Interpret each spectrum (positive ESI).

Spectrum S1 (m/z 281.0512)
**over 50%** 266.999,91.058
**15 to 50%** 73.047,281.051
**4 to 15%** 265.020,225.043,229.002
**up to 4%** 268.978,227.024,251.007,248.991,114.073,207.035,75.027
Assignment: Reads as siloxane background ion. tR 3 s.

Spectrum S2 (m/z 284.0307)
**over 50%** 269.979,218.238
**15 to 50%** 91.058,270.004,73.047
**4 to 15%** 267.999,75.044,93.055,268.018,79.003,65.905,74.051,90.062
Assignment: Reads as inorganic or metal-containing ion. A better scan would help confirm this. tR 4 s.

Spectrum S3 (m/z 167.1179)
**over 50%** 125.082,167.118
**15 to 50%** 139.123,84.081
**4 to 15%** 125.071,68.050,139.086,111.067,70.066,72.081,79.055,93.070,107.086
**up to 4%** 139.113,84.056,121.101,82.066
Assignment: Ion formula C9H15N2O+; adduct and structure open. tR 5 s.

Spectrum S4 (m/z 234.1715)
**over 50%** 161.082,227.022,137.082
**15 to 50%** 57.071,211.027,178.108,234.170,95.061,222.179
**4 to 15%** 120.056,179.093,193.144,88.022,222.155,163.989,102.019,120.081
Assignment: Likely formula C12H19N5 ([M+H]+, ion C12H20N5+). tR 10 s.
Peak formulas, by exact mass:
234.170 C12H20N5+ (precursor)
193.144 C10H17N4+ loss of C2H3N
178.108 C8H12N5+ loss of C4H8
161.082 C8H9N4+ loss of C4H11N
137.082 C6H9N4+ loss of C6H11N
120.081 C8H10N+
120.056 C6H6N3+
95.061 C5H7N2+
57.071 C4H9+

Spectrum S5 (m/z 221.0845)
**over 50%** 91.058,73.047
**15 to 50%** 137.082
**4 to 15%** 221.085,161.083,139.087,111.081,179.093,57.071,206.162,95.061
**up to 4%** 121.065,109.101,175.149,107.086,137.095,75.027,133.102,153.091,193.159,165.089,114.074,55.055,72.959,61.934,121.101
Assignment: Reads as metal adduct ion. tR 11 s.

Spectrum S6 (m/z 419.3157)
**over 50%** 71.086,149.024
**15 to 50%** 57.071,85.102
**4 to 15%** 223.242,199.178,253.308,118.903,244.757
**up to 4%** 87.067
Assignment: Likely formula C26H42O4 ([M+H]+, ion C26H43O4+). Class: Benzene and substituted derivatives. tR 14 s.
Peak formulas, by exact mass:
223.242 C16H31+
149.024 C8H5O3+
85.102 C6H13+
71.086 C5H11+
57.071 C4H9+
Structure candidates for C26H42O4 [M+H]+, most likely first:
Diisononyl phthalate, CC(C)CCCCCCOC(=O)c1ccccc1C(=O)OCCCCCCC(C)C: 0.30
Bis(3,5,5-trimethylhexyl) phthalate, CC(CCOC(=O)c1ccccc1C(=O)OCCC(C)CC(C)(C)C)CC(C)(C)C: 0.05
bis(2,4-dimethylheptyl) benzene-1,2-dicarboxylate, CCCC(C)CC(C)COC(=O)c1ccccc1C(=O)OCC(C)CC(C)CCC: 0.03
none of these: 0.62

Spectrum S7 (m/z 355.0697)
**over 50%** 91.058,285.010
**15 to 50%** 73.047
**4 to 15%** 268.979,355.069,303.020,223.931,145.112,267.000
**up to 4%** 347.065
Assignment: Reads as siloxane background ion. tR 15 s.

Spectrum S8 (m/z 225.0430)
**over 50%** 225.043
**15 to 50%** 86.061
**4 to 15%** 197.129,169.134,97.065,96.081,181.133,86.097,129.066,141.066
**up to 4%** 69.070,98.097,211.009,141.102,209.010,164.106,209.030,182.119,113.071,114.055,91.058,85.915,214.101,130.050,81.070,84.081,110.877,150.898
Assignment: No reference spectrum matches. No formula scored well. By mass alone: 113.071 C5H9N2O+, 97.065 C6H9O+, 86.061 C4H8NO+, 69.070 C5H9+. tR 22 s.

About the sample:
Species: Bacillus subtilis
Treatment: sulfamethoxazole
Data set: ChemProp2-Xenobiotic Metabolism
Tags: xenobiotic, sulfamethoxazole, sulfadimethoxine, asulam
